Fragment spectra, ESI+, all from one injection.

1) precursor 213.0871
55.0550 3
56.9656 21
69.0342 3
70.0659 8 C4H8N+
72.0816 3
75.0448 3
79.0549 3
81.0340 3
82.0294 13 C4H4NO+
85.0289 3
86.0971 4
98.9759 7
107.0496 4 C7H7O+
112.0760 5 C6H10NO+
116.9861 6
125.0600 7 C7H9O2+
134.9966 5
136.0394 23 C7H6NO2+
140.0342 11 C6H6NO3+
142.0501 4
146.9965 3
149.0596 4
151.0390 8 C8H7O3+
153.0548 3
153.1020 4
167.0702 4
182.0449 100 C8H8NO4+
213.0880 35 C9H13N2O4+ precursor
What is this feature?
Best ion formula, uncertain: C9H13N2O4+. Energy setting: 27.5.

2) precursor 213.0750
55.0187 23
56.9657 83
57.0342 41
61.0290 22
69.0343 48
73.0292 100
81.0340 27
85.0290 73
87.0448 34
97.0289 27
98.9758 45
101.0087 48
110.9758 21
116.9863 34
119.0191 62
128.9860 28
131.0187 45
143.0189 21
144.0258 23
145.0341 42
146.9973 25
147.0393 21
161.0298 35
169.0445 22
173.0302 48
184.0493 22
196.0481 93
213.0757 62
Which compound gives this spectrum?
Neutral losses: NH3 to 196.0481, C5H8O4 to 81.0340. Fragments with one fitting formula: 97.0289 C5H5O2+, 81.0340 C5H5O+. Energy setting: 27.5.

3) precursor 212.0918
56.9656 43
69.0342 9 C4H5O+
73.0292 8 C3H5O2+
85.0290 11 C4H5O2+
91.0547 7 C7H7+
97.0289 9 C5H5O2+
98.9758 20
112.0761 8 C6H10NO+
116.9862 17
119.0188 12
119.0493 7 C8H7O+
128.9863 6
131.0019 7
134.0601 22 C8H8NO+
134.9965 10
137.0597 10 C8H9O2+
146.9964 7
147.0439 11 C9H7O2+
152.0706 31 C8H10NO2+
158.0664 6
161.0121 11
161.0293 10
166.0862 36 C9H12NO2+
176.0743 6
189.0071 12
194.0812 100 C10H12NO3+
207.0175 15
212.0919 37 C10H14NO4+ precursor
Annotation?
C10H14NO4+; most likely C10H13NO4 as [M+H]+. No structure assigned. Energy setting: 27.5.

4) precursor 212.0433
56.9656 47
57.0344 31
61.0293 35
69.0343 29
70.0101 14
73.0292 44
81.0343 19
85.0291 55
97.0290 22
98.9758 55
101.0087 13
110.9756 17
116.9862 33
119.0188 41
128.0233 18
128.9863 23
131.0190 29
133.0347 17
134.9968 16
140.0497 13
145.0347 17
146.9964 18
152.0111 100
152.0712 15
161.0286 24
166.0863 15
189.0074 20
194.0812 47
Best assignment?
Unassigned. Energy setting: 27.5.

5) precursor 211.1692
67.0550 17 C5H7+
79.0549 17 C6H7+
81.0706 22 C6H9+
91.0548 89 C7H7+
93.0703 25 C7H9+
95.0496 17 C6H7O+
95.0861 25 C7H11+
103.0546 18 C8H7+
105.0703 23 C8H9+
107.0495 29 C7H7O+
109.0652 25 C7H9O+
109.1015 35 C8H13+
119.0494 83
121.0650 38
123.0443 16
123.0806 17 C8H11O+
125.0962 18 C8H13O+
133.0650 15
133.1010 15 C10H13+
135.1168 21 C10H15+
149.0598 48
151.0754 40
167.0704 100
175.1485 15 C13H19+
179.0704 18
181.0862 24
193.1585 28 C13H21O+
211.1689 15 C13H23O2+ precursor
Identity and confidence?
Ion formula C13H23O2+; adduct and structure open. Energy setting: 27.5.

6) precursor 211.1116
69.0342 6 C4H5O+
91.0547 6 C7H7+
95.0496 5 C6H7O+
105.0703 5 C8H9+
121.0652 4 C8H9O+
123.0442 8
128.0621 5
137.0597 6
141.0697 7 C11H9+
142.0775 9 C11H10+•
143.0856 7 C11H11+
149.0597 5
153.0697 25 C12H9+
155.0854 31 C12H11+
166.0777 5
167.0702 67
167.0854 14 C13H11+
168.0933 46 C13H12+•
169.1009 5 C13H13+
178.0776 14 C14H10+•
181.0647 29 C13H9O+
181.0852 4
181.1000 11
183.1168 39 C14H15+
193.1012 41 C15H13+
195.0806 10 C14H11O+
196.0882 54 C14H12O+•
211.1116 100 C15H15O+ precursor
Which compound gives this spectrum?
Best ion formula, uncertain: C15H15O+. This spectrum alone may not be enough to confirm it. Energy setting: 27.5.

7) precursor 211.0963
53.0394 3
67.0550 2
78.0471 4
79.0549 3
81.0704 2
91.0547 12 C7H7+
93.0704 10 C7H9+
95.0496 9 C6H7O+
103.0546 10 C8H7+
105.0701 4
106.0417 3
109.1015 2
121.0650 20 C8H9O+
123.0441 10 C7H7O2+
124.0520 3
133.0646 3
137.0599 2
137.0959 2
149.0597 32 C9H9O2+
151.0389 3
152.0472 3
161.0599 4 C10H9O2+
166.0626 7
167.0703 100 C9H11O3+
180.0780 2
181.0859 27 C10H13O3+
211.0960 3 C11H15O4+ precursor
Annotation?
Best ion formula, uncertain: C11H15O4+. This spectrum alone may not be enough to confirm it. Energy setting: 27.5.

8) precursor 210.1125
56.9657 2
79.0548 2
91.0548 6 C7H7+
103.0547 6 C8H7+
105.0703 8 C8H9+
107.0495 3
117.0701 3
118.0652 5 C8H8N+
119.0733 7
120.0811 9 C8H10N+
129.0700 6 C10H9+
146.0963 8 C10H12N+
164.1071 100 C10H14NO+
165.1111 2
210.1123 13 C11H16NO3+ precursor
Annotation?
[M+H]+ of C11H15NO3; best candidate, uncertain: 2-(2-hydroxyethylamino)-3-phenylpropanoic acid, O=C(O)C(Cc1ccccc1)NCCO. Likely class: Carboxylic acids and derivatives. Energy setting: 27.5.
Candidates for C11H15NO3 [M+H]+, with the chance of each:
  0.66 2-(2-hydroxyethylamino)-3-phenylpropanoic acid, O=C(O)C(Cc1ccccc1)NCCO
  0.34 not listed

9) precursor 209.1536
55.0187 19 C3H3O+
71.0499 20 C4H7O+
79.0548 18 C6H7+
81.0705 30 C6H9+
83.0498 18 C5H7O+
91.0547 54 C7H7+
93.0704 45 C7H9+
95.0496 57 C6H7O+
95.0860 22 C7H11+
97.0653 21 C6H9O+
103.0546 24 C8H7+
105.0702 26 C8H9+
106.0417 50 C7H6O+•
107.0859 50 C8H11+
109.0651 40 C7H9O+
109.1015 22 C8H13+
121.0650 74 C8H9O+
121.1013 35 C9H13+
131.0855 23 C10H11+
133.1013 100 C10H13+
149.0597 80
149.1325 24 C11H17+
151.1118 41 C10H15O+
153.0910 25 C9H13O2+
173.1325 52 C13H17+
177.0546 52
191.1431 44 C13H19O+
209.1536 58 C13H21O2+ precursor
Identity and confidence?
C13H21O2+; most likely C13H20O2 as [M+H]+. No structure assigned. Energy setting: 27.5.

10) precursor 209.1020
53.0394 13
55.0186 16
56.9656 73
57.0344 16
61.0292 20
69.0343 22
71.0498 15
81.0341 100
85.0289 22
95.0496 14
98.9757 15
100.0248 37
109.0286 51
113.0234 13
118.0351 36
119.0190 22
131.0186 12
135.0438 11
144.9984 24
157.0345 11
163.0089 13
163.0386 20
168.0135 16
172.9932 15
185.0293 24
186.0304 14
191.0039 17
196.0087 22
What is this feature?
Best ion formula, uncertain: C8H17O6+. Much of the strong signal is not assigned to this ion. Energy setting: 27.5.

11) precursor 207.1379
55.0551 7 C4H7+
67.0550 12 C5H7+
69.0707 23 C5H9+
79.0549 17 C6H7+
81.0705 14 C6H9+
91.0548 26 C7H7+
93.0704 24 C7H9+
95.0497 7 C6H7O+
95.0861 15 C7H11+
105.0703 55 C8H9+
107.0859 23 C8H11+
119.0498 7 C8H7O+
119.0858 77 C9H11+
121.1014 19 C9H13+
123.0810 12 C8H11O+
133.0648 8 C9H9O+
133.1012 23 C10H13+
137.0595 7 C8H9O2+
139.0753 6 C8H11O2+
147.0803 9 C10H11O+
147.1170 11 C11H15+
151.0754 28 C9H11O2+
161.1326 100 C12H17+
179.1431 6 C12H19O+
189.1276 19 C13H17O+
191.0854 12
192.0934 58
207.1383 50 C13H19O2+ precursor
Identity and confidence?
C13H19O2+; most likely C13H18O2 as [M+H]+. No structure assigned. Energy setting: 27.5.
Candidates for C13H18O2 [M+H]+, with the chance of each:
  0.07 C=C(C)C1CCC2(C)OC(=O)C(=C)C2C1
  0.04 Arteannuin a, CC1=CCC2C(C)CCC3C(=O)OC1C32
  0.89 not listed

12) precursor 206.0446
56.9656 3
132.0445 30 C8H6NO+
144.1019 2
178.0498 100 C9H8NO3+
206.0448 47 C10H8NO4+ precursor
Best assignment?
[M+H]+ of C10H7NO4, probably xanthurenic acid, O=C(O)c1cc(O)c2cccc(O)c2n1. Likely class: Quinolines and derivatives. Energy setting: 27.5.
Candidates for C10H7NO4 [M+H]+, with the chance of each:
  0.72 xanthurenic acid, O=C(O)c1cc(O)c2cccc(O)c2n1
  0.04 6-hydroxykynurenic acid, O=C(O)c1cc(=O)c2cc(O)ccc2[nH]1
  0.24 not listed

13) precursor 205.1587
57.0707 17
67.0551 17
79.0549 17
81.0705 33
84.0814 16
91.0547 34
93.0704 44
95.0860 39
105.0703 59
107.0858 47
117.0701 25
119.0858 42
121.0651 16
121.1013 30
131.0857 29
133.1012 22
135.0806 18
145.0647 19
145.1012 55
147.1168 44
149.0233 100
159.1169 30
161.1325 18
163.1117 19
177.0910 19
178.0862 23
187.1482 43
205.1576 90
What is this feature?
Neutral losses: H2O to 187.1482, C3H6 to 163.1117, C2H6O to 159.1169. Fragments with one fitting formula: 163.1117 C11H15O+, 161.1325 C12H17+, 159.1169 C12H15+, 147.1168 C11H15+, 145.1012 C11H13+, 135.0806 C9H11O+, 133.1012 C10H13+, 131.0857 C10H11+, 121.1013 C9H13+, 121.0651 C8H9O+, 119.0858 C9H11+, 117.0701 C9H9+, 107.0858 C8H11+, 105.0703 C8H9+, 95.0860 C7H11+, 93.0704 C7H9+, 91.0547 C7H7+. Often a marker: 91.0547 (benzyl or tropylium); isomers are possible. Energy setting: 27.5.

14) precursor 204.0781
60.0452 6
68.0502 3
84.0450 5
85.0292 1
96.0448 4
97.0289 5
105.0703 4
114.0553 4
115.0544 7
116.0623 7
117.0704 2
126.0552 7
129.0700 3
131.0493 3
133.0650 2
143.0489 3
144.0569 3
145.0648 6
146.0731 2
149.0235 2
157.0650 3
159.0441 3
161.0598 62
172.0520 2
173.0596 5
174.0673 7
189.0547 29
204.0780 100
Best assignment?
Neutral losses: CH2O to 174.0673. Fragments with one fitting formula: 126.0552 C6H8NO2+, 115.0544 C9H7+, 114.0553 C5H8NO2+, 105.0703 C8H9+, 97.0289 C5H5O2+, 96.0448 C5H6NO+. Candidate ion formulas, none certain: C8H15NO3P+, score 0.23. Energy setting: 27.5.

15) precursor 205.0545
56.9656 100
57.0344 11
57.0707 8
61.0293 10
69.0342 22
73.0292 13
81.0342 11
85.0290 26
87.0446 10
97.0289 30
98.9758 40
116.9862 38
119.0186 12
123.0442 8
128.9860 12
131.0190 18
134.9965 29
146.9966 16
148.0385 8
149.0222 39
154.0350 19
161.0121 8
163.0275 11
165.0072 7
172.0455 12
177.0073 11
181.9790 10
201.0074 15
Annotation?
Fragments with one fitting formula: 97.0289 C5H5O2+, 87.0446 C4H7O2+. Energy setting: 27.5.

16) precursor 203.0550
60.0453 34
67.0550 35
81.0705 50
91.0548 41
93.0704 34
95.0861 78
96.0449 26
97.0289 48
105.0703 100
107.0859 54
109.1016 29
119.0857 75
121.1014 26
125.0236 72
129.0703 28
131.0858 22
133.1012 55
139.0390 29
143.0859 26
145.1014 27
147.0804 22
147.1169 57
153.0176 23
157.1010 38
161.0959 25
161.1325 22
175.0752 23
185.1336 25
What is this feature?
Ion formula C8H11O6+; adduct and structure open. Energy setting: 27.5.

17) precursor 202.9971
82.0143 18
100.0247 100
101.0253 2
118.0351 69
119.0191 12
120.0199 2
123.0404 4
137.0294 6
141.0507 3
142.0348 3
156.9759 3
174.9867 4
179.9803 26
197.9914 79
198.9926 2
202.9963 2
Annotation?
Probably not a sample metabolite as such: magnesium adduct ion, MgC4H7N2O4S+. Energy setting: 27.5.

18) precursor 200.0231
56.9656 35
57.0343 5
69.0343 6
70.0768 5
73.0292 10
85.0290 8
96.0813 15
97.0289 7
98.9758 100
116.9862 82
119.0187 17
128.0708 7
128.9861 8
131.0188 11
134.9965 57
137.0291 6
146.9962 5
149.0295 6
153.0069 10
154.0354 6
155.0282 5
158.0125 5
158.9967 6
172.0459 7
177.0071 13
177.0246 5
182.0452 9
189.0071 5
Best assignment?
Probably not a sample metabolite as such: calcium adduct ion, CaC6H10NO4+. Energy setting: 27.5.

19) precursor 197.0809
55.0188 3
67.0550 4 C5H7+
73.0292 20 C3H5O2+
91.0548 7 C7H7+
105.0704 5 C8H9+
107.0860 4 C8H11+
109.0653 3
125.0599 13 C7H9O2+
133.1013 4
137.0598 6 C8H9O2+
141.0549 4 C7H9O3+
141.0700 5
149.0597 3
150.9690 5
151.0391 100 C8H7O3+
151.0745 4
153.0699 4
154.0776 3
155.0851 19
156.0934 12
167.0856 18
168.0933 4
169.1012 25
173.9850 3
179.0705 17 C10H11O3+
179.1049 4
182.1092 26
197.0812 6 C10H13O4+ precursor
Best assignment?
[M+H]+ of C10H12O4; best candidate, uncertain: beta-Hydroxypropiovanillone, COc1cc(C(=O)CCO)ccc1O. Energy setting: 27.5.
Candidates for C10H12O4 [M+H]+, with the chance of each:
  0.56 beta-Hydroxypropiovanillone, COc1cc(C(=O)CCO)ccc1O
  0.44 not listed

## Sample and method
Study organism: Liriodendron chinense
Acquired on: Q Exactive
Dataset: Reference metabolome of Liriodendron chinense, several tissues, redundant spectra removed
